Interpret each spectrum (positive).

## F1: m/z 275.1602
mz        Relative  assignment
56.966    0.10
81.046    0.13      C4H5N2+ (loss of C8H18O5)
81.071    0.19      C6H9+ (loss of C6H14N2O5)
95.061    0.32      C5H7N2+ (loss of C7H16O5)
98.976    0.12
111.056   0.59      C5H7N2O+ (loss of C7H16O4)
123.056   0.67      C6H7N2O+ (loss of C6H16O4)
141.066   0.95      C6H9N2O2+ (loss of C6H14O3)
146.974   0.19
149.023   0.16      C8H5O3+ (loss of C4H18N2O2)
153.018   0.13
167.034   0.10
191.035   0.14
201.055   0.07
227.139   0.15      C11H19N2O3+ (loss of CH4O2)
229.049   0.12
233.045   0.11
239.139   0.27      C12H19N2O3+ (loss of 2 H2O)
247.060   0.09
257.045   0.11
257.150   1.00      C12H21N2O4+ (loss of H2O)
275.160   0.33      C12H23N2O5+ precursor
Tentative composition C12H23N2O5+. CE 27.5.

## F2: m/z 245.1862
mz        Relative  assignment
69.071    0.11      C5H9+ (loss of C7H16N2O3)
83.050    0.03
86.097    1.00      C5H12N+ (loss of C7H13NO3)
[M+H]+ of C12H24N2O3; a weak lead is H-Leu-Ile-OH, CCC(C)C(NC(=O)C(N)CC(C)C)C(=O)O or something close to it. CE 27.5.
Candidates for C12H24N2O3 [M+H]+, with the chance of each: Isoleucylisoleucine, CCC(C)C(N)C(=O)NC(C(=O)O)C(C)CC 6% | Leucylleucine, CC(C)CC(N)C(=O)NC(CC(C)C)C(=O)O 5% | H-Leu-Ile-OH, CCC(C)C(NC(=O)C(N)CC(C)C)C(=O)O 5% | H-Ile-Leu-OH, CCC(C)C(N)C(=O)NC(CC(C)C)C(=O)O 4% | not listed 80%

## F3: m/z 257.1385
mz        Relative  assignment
57.034    0.07      C3H5O+
75.045    0.03
79.055    0.05      C6H7+ (loss of C7H14O5)
103.054   0.03
105.070   0.32      C8H9+ (loss of C5H12O5)
107.050   0.04      C7H7O+ (loss of C6H14O4)
122.036   0.05
133.065   0.53      C9H9O+ (loss of C4H12O4)
137.060   1.00      C8H9O2+ (loss of C5H12O3)
163.076   0.05      C10H11O2+ (loss of C3H10O3)
165.091   0.25      C10H13O2+ (loss of C3H8O3)
175.076   0.05      C11H11O2+ (loss of C2H10O3)
183.102   0.05      C10H15O3+ (loss of C3H6O2)
[M+H]+ of C13H20O5; best candidate, uncertain: 2-[4-(3-Hydroxypropyl)-2-methoxyphenoxy]-1,3-propanediol, COc1cc(CCCO)ccc1OC(CO)CO. CE 27.5.
Candidates for C13H20O5 [M+H]+, with the chance of each: 2-[4-(3-Hydroxypropyl)-2-methoxyphenoxy]-1,3-propanediol, COc1cc(CCCO)ccc1OC(CO)CO 64% | not listed 36%

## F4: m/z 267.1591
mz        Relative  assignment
55.055    0.08      C4H7+
57.034    0.23      C3H5O+
67.055    0.17      C5H7+
79.055    0.15      C6H7+ (loss of C9H16O4)
81.034    1.00      C5H5O+ (loss of C10H18O3)
81.071    0.25      C6H9+ (loss of C9H14O4)
83.086    0.11      C6H11+ (loss of C9H12O4)
91.055    0.22      C7H7+ (loss of C8H16O4)
93.071    0.10      C7H9+ (loss of C8H14O4)
95.050    0.21      C6H7O+ (loss of C9H16O3)
95.086    0.09      C7H11+ (loss of C8H12O4)
105.070   0.17      C8H9+ (loss of C7H14O4)
111.081   0.07      C7H11O+ (loss of C8H12O3)
119.086   0.14      C9H11+ (loss of C6H12O4)
121.101   0.06      C9H13+ (loss of C6H10O4)
129.070   0.07      C10H9+ (loss of C5H14O4)
131.086   0.08      C10H11+ (loss of C5H12O4)
147.117   0.14      C11H15+ (loss of C4H8O4)
157.101   0.10      C12H13+ (loss of C3H10O4)
175.112   0.09      C12H15O+ (loss of C3H8O3)
193.122   0.20      C12H17O2+ (loss of C3H6O2)
267.159   0.55      C15H23O4+ precursor
Ion C15H23O4+, likely [M+H]+ of C15H22O4; structure open. CE 27.5.
Candidates for C15H22O4 [M+H]+, with the chance of each: O=C(CCCCCCCc1ccco1)OCC1CO1 (in silico) 14% | not listed 86%

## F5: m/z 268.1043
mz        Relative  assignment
136.062   1.00      C5H6N5+ (loss of C5H8O4)
206.118   0.05
268.104   0.05      C10H14N5O4+ precursor
[M+H]+ of C10H13N5O4; a weak lead is Adenosine, Nc1ncnc2c1ncn2C1OC(CO)C(O)C1O or something close to it. CE 27.5.
Candidates for C10H13N5O4 [M+H]+, with the chance of each: Adenosine, Nc1ncnc2c1ncn2C1OC(CO)C(O)C1O 36% | 2-(hydroxymethyl)-5-(2-imino-1H-purin-9-yl)oxolane-3,4-diol, N=c1nc2c(c[nH]1)ncn2C1OC(CO)C(O)C1O 5% | 2-(6-aminopurin-9-yl)-5-(hydroxymethyl)oxolane-2,4-diol, Nc1ncnc2c1ncn2C1(O)CC(O)C(CO)O1 4% | not listed 55%

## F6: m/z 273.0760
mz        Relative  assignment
91.055    0.08      C7H7+ (loss of C8H6O5)
119.050   0.16      C8H7O+ (loss of C7H6O4)
123.044   0.06      C7H7O2+ (loss of C8H6O3)
130.065   0.08
132.081   0.11
142.065   0.04
147.044   0.43      C9H7O2+ (loss of C6H6O3)
153.018   1.00      C7H5O4+ (loss of C8H8O)
159.092   0.27
169.076   0.08
170.060   0.16
184.076   0.06
185.071   0.15
187.087   0.06
200.071   0.05
201.103   0.05
227.082   0.17
245.092   0.21
273.076   0.73      C15H13O5+ precursor
Likely naringenin, O=C1CC(c2ccc(O)cc2)Oc2cc(O)cc(O)c21 or a close isomer (C15H12O5, [M+H]+). CE 27.5.
Candidates for C15H12O5 [M+H]+, with the chance of each: naringenin, O=C1CC(c2ccc(O)cc2)Oc2cc(O)cc(O)c21 35% | Naringenin chalcone, O=C(C=Cc1ccc(O)cc1)c1c(O)cc(O)cc1O 16% | not listed 49%

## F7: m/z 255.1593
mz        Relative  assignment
55.055    0.27      C4H7+
57.034    0.55      C3H5O+ (loss of C11H18O3)
67.055    0.81      C5H7+ (loss of C9H16O4)
69.071    0.24      C5H9+ (loss of C9H14O4)
79.055    0.83      C6H7+ (loss of C8H16O4)
81.034    0.11      C5H5O+ (loss of C9H18O3)
81.071    0.38      C6H9+ (loss of C8H14O4)
83.050    0.27      C5H7O+ (loss of C9H16O3)
91.055    0.34      C7H7+ (loss of C7H16O4)
93.070    0.87      C7H9+ (loss of C7H14O4)
95.086    0.15      C7H11+ (loss of C7H12O4)
97.065    0.23      C6H9O+ (loss of C8H14O3)
97.102    0.12      C7H13+ (loss of C7H10O4)
98.985    0.19
107.086   0.50      C8H11+ (loss of C6H12O4)
119.086   0.11      C9H11+ (loss of C5H12O4)
121.101   0.10      C9H13+ (loss of C5H10O4)
135.117   1.00      C10H15+ (loss of C4H8O4)
145.101   0.18      C11H13+ (loss of C3H10O4)
163.112   0.15      C11H15O+ (loss of C3H8O3)
181.122   0.15      C11H17O2+ (loss of C3H6O2)
255.159   0.51      C14H23O4+ precursor
Ion C14H23O4+, likely [M+H]+ of C14H22O4; structure open. CE 27.5.

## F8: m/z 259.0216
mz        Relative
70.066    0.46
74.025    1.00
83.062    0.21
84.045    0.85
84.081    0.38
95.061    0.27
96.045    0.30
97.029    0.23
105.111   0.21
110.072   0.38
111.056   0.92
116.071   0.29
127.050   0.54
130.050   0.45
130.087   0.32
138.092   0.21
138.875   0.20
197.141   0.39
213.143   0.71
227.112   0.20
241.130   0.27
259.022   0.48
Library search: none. Formula: undetermined. By mass alone: 130.050 C5H8NO3+, 127.050 C5H7N2O2+, 111.056 C5H7N2O+, 110.072 C5H8N3+, 97.029 C5H5O2+, 96.045 C5H6NO+, 95.061 C5H7N2+. CE 27.5.

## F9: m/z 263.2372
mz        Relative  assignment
55.055    0.14      C4H7+
57.071    0.12      C4H9+
67.055    0.88      C5H7+ (loss of C13H24O)
69.071    0.16      C5H9+ (loss of C13H22O)
79.055    0.22      C6H7+ (loss of C12H24O)
81.071    1.00      C6H9+ (loss of C12H22O)
83.086    0.14      C6H11+ (loss of C12H20O)
91.055    0.16      C7H7+ (loss of C11H24O)
93.071    0.25      C7H9+ (loss of C11H22O)
95.086    0.89      C7H11+ (loss of C11H20O)
105.070   0.12      C8H9+ (loss of C10H22O)
107.086   0.15      C8H11+ (loss of C10H20O)
109.102   0.50      C8H13+ (loss of C10H18O)
119.086   0.13      C9H11+ (loss of C9H20O)
121.102   0.15      C9H13+ (loss of C9H18O)
123.117   0.18      C9H15+ (loss of C9H16O)
133.101   0.13      C10H13+ (loss of C8H18O)
135.117   0.10      C10H15+ (loss of C8H16O)
147.117   0.10      C11H15+ (loss of C7H16O)
165.164   0.10      C12H21+ (loss of C6H10O)
245.227   0.31      C18H29+ (loss of H2O)
263.237   0.71      C18H31O+ precursor
Composition C18H31O+; not identified further. CE 27.5.

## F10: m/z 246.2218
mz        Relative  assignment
57.071    0.04      C4H9+ (loss of C13H19N)
70.066    0.06      C4H8N+ (loss of C13H20)
88.076    0.08
102.092   0.02
106.087   0.05
118.066   0.08      C8H8N+ (loss of C9H20)
121.065   0.04
146.097   0.02      C10H12N+ (loss of C7H16)
176.144   0.48      C12H18N+ (loss of C5H10)
188.144   0.02      C13H18N+ (loss of C4H10)
228.232   0.04
246.222   1.00      C17H28N+ precursor
Ion C17H28N+, likely [M+H]+ of C17H27N; structure open. CE 27.5.

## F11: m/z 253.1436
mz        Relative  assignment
79.055    0.32      C6H7+ (loss of C8H14O4)
81.071    0.55      C6H9+ (loss of C8H12O4)
91.055    0.23      C7H7+ (loss of C7H14O4)
93.071    0.64      C7H9+ (loss of C7H12O4)
95.086    0.21      C7H11+ (loss of C7H10O4)
97.065    0.23      C6H9O+ (loss of C8H12O3)
98.985    1.00
105.070   0.39      C8H9+ (loss of C6H12O4)
107.086   0.30      C8H11+ (loss of C6H10O4)
109.065   0.36      C7H9O+ (loss of C7H12O3)
119.086   0.27      C9H11+ (loss of C5H10O4)
121.065   0.91      C8H9O+ (loss of C6H12O3)
135.081   0.21      C9H11O+ (loss of C5H10O3)
147.117   0.40      C11H15+ (loss of C3H6O4)
157.101   0.20      C12H13+ (loss of C2H8O4)
171.117   0.20      C13H15+ (loss of CH6O4)
175.112   0.26      C12H15O+ (loss of C2H6O3)
189.128   0.31      C13H17O+ (loss of CH2O2 + H2O)
199.112   0.31      C14H15O+ (loss of 3 H2O)
217.122   0.85      C14H17O2+ (loss of 2 H2O)
235.133   0.65      C14H19O3+ (loss of H2O)
253.143   0.21      C14H21O4+ precursor
Composition C14H21O4+; not identified further. CE 27.5.

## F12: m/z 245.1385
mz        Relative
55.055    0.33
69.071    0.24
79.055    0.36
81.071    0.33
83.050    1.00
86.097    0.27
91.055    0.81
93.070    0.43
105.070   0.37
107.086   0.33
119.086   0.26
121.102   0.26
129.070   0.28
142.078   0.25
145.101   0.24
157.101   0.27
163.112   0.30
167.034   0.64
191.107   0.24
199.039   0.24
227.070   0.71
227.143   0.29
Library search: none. Formula: undetermined. Precursor loses 3 H2O to 191.107. By mass alone: 121.102 C9H13+, 107.086 C8H11+, 93.070 C7H9+, 86.097 C5H12N+, 83.050 C5H7O+, 79.055 C6H7+. CE 27.5.

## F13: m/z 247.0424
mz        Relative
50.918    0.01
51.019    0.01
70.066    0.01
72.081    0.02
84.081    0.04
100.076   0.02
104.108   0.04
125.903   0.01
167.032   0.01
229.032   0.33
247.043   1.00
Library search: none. Formula: undetermined. Precursor loses H2O to 229.032. CE 27.5.

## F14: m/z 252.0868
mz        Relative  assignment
87.008    0.03
98.985    0.05
103.055   0.08      C8H7+ (loss of C4H7NO5)
118.066   0.10      C8H8N+ (loss of C4H6O5)
120.081   1.00      C8H10N+ phenylalanine immonium
136.062   0.72
146.060   0.17      C9H8NO+ (loss of C3H6O4)
188.071   0.16      C11H10NO2+ (loss of CH2O2 + H2O)
206.081   0.48      C11H12NO3+ (loss of CH2O2)
234.135   0.11
Likely n-carboxyacetyl-d-phenylalanine, O=C(O)CC(=O)NC(Cc1ccccc1)C(=O)O (C12H13NO5, [M+H]+). CE 27.5.
Candidates for C12H13NO5 [M+H]+, with the chance of each: n-carboxyacetyl-d-phenylalanine, O=C(O)CC(=O)NC(Cc1ccccc1)C(=O)O 72% | not listed 28%

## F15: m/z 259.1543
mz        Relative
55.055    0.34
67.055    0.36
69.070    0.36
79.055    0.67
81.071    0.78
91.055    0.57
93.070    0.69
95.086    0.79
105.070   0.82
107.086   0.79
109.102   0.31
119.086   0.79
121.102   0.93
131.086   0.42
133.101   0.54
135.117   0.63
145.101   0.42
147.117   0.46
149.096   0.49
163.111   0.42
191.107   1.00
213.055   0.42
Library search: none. Formula: undetermined. By mass alone: 135.117 C10H15+, 121.102 C9H13+, 109.102 C8H13+, 107.086 C8H11+, 95.086 C7H11+, 93.070 C7H9+, 81.071 C6H9+, 69.070 C5H9+. CE 27.5.

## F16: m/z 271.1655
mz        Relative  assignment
56.966    0.03
70.066    0.36      C4H8N+
82.066    0.04
88.040    0.07      C3H6NO2+ (loss of C10H17NO2)
94.066    0.05      C6H8N+ (loss of C7H15NO4)
96.081    0.06      C6H10N+ (loss of C7H13NO4)
100.040   0.06      C4H6NO2+ (loss of C9H17NO2)
110.072   0.15
112.076   0.41      C6H10NO+ (loss of C7H13NO3)
114.055   0.09      C5H8NO2+ (loss of C8H15NO2)
122.060   0.13      C7H8NO+ (loss of C6H15NO3)
139.050   0.07      C6H7N2O2+ (loss of C7H16O2)
140.034   0.06      C6H6NO3+ (loss of C7H17NO)
140.071   0.09      C7H10NO2+ (loss of C6H13NO2)
153.019   0.08
166.123   0.04      C10H16NO+ (loss of C3H7NO3)
199.108   1.00      C9H15N2O3+ (loss of C4H8O)
211.009   0.04
271.166   0.06      C13H23N2O4+ precursor
Tentative composition C13H23N2O4+. CE 27.5.

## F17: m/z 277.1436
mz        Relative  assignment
55.055    0.09      C4H7+
57.071    0.16      C4H9+
95.086    0.03
121.029   0.05      C7H5O2+ (loss of C9H16O2)
149.023   1.00      C8H5O3+ (loss of C8H16O)
175.075   0.07      C11H11O2+ (loss of C5H10O2)
203.070   0.07      C12H11O3+ (loss of C4H10O)
Ion C16H21O4+, likely [M+H]+ of C16H20O4; structure open. CE 27.5.
Candidates for C16H20O4 [M+H]+, with the chance of each: Phthalic acid, isobutyl 2-methylallyl ester, C=C(C)COC(=O)c1ccccc1C(=O)OCC(C)C 9% | C=C(C)COC(=O)c1ccccc1C(=O)OCCCC (in silico) 4% | not listed 87%

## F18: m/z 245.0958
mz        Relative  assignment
79.055    0.05      C6H7+ (loss of C4H10N2O3S)
81.058    0.03
81.071    0.04      C6H9+ (loss of C4H8N2O3S)
96.081    0.17      C6H10N+ (loss of C4H7NO3S)
106.066   0.03
124.076   1.00      C7H10NO+ (loss of C3H7NO2S)
153.018   0.08
156.048   0.11      C7H10NOS+ (loss of C3H7NO2)
199.091   0.07      C9H15N2OS+ (loss of CH2O2)
245.096   0.08      C10H17N2O3S+ precursor
Ion C10H17N2O3S+, likely [M+H]+ of C10H16N2O3S; structure open. Likely class: Carboxylic acids and derivatives. CE 27.5.
Candidates for C10H16N2O3S [M+H]+, with the chance of each: NC(CSC1CC(=O)N2CCCC12)C(=O)O (in silico) 16% | CCC(C)(O)C(=CC#N)SCC(N)C(=O)O 3% | not listed 81%

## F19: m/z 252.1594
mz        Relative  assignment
55.055    0.04      C4H7+ (loss of C10H15NO3)
69.071    0.04
74.024    0.08      C2H4NO2+ (loss of C12H18O)
88.040    0.11      C3H6NO2+ (loss of C11H16O)
91.055    0.28      C7H7+ (loss of C7H15NO3)
115.055   0.04
117.070   0.21      C9H9+ (loss of C5H13NO3)
134.045   0.11
136.062   1.00
137.060   0.08      C8H9O2+ (loss of C6H13NO)
145.065   0.32
146.060   0.05
149.060   0.08      C9H9O2+ (loss of C5H13NO)
161.060   0.13
163.076   0.33      C10H11O2+ (loss of C4H11NO)
164.071   0.50      C9H10NO2+ (loss of C5H12O)
175.076   0.09      C11H11O2+ (loss of C3H11NO)
180.102   0.28      C10H14NO2+ (loss of C4H8O)
217.122   0.10      C14H17O2+ (loss of H2O + NH3)
234.133   0.07
234.150   0.14      C14H20NO2+ (loss of H2O)
252.160   0.59      C14H22NO3+ precursor
Ion C14H22NO3+, likely [M+H]+ of C14H21NO3; structure open. CE 27.5.
Candidates for C14H21NO3 [M+H]+, with the chance of each: CC(C)C(O)CC1NCCc2cc(O)c(O)cc21 (in silico) 11% | 1-(aminomethyl)-3-butyl-3,4-dihydro-1H-isochromene-5,6-diol, CCCCC1Cc2c(ccc(O)c2O)C(CN)O1 3% | CCCC(O)CC1NCCc2cc(O)c(O)cc21 (in silico) 3% | not listed 83%

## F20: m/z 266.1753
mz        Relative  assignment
87.081    0.08      C5H11O+ (loss of C10H13NO2)
105.034   0.03
112.040   0.05      C5H6NO2+ (loss of C10H18O)
117.070   0.05      C9H9+ (loss of C6H15NO3)
140.034   0.08      C6H6NO3+ (loss of C9H18)
145.065   0.05      C10H9O+ (loss of C5H15NO2)
163.076   0.09      C10H11O2+ (loss of C5H13NO)
164.071   1.00      C9H10NO2+ (loss of C6H14O)
180.102   0.04      C10H14NO2+ (loss of C5H10O)
234.149   0.28      C14H20NO2+ (loss of CH4O)
266.176   0.36      C15H24NO3+ precursor
Ion C15H24NO3+, likely [M+H]+ of C15H23NO3; structure open. CE 27.5.

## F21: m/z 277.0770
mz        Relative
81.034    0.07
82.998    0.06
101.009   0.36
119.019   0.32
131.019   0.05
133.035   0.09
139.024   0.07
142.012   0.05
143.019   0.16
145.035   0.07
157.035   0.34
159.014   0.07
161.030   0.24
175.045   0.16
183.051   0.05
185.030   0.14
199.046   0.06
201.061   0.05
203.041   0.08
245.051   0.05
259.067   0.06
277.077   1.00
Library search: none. Formula: undetermined. Precursor loses H2O to 259.067, CH4O to 245.051, C5H8O4 to 145.035, C6H10O4 to 131.019. CE 27.5.

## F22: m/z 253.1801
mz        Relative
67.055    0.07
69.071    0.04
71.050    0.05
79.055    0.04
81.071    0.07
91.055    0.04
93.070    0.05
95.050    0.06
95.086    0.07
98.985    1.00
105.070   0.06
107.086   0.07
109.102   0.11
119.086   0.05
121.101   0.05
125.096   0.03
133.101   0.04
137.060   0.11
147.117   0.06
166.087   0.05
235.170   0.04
Composition C15H25O3+; not identified further. Much of the strong signal is not assigned to this ion. CE 27.5.

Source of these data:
Source given for the study: Calliandra haematocephala
Mass spectrometer: Q Exactive
Title: Reference metabolome of Calliandra haematocephala, several tissues, redundant spectra removed
